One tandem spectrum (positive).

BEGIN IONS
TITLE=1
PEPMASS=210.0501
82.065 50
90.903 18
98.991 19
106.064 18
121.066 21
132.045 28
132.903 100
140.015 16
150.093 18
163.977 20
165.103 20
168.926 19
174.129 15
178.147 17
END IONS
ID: No confident match or formula. It comes off at 1.0 min. Collision energy 15.

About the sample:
Acquired on: Waters SYNAPT G2-S
